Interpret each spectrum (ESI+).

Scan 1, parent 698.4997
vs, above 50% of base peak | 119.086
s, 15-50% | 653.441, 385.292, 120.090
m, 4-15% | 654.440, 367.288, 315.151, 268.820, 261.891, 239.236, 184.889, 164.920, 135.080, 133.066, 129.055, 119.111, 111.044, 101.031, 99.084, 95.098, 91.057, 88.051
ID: Neutral losses: C2H7N to 653.441. Elutes at 9.4 min.

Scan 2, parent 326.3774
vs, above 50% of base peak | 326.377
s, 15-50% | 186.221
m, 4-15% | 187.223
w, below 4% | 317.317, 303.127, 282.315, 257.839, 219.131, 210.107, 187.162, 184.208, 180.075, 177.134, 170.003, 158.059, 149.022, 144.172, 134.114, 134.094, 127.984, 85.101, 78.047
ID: [M]+ of C22H48N; a weak lead is Didecyl-dimethylammonium, CCCCCCCCCC[N+](C)(C)CCCCCCCCCC or something close to it. Likely class: Organonitrogen compounds. Elutes at 7.8 min.
Peak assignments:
- m/z 85.101 C6H13+
- m/z 184.208 C12H26N+
- m/z 186.221 C12H28N+
- m/z 282.315 C19H40N+ (loss of C3H8)
- m/z 326.377 C22H48N+ precursor
Candidates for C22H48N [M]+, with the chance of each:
- Didecyl-dimethylammonium, CCCCCCCCCC[N+](C)(C)CCCCCCCCCC (58%)
- none of these (42%)

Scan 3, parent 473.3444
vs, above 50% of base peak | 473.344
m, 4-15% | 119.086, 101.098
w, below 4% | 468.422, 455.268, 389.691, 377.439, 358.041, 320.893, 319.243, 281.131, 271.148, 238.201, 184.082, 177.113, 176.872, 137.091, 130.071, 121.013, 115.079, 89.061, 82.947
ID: By mass alone: 119.086 C9H11+, 101.098 C6H13O+, 89.061 C4H9O2+. Often a marker: 89.061 (polyethylene glycol unit); isomers are possible. Elutes at 8.0 min.

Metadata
Organism: Staphylococcus aureus
Instrument: maxis
Preparation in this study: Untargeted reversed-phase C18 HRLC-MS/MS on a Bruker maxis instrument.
This injection: medium: RPMI
Dataset: UCSD U01 iARM Preliminary Metabolomics Untargeted RP-C18
Keywords: UCSD U01
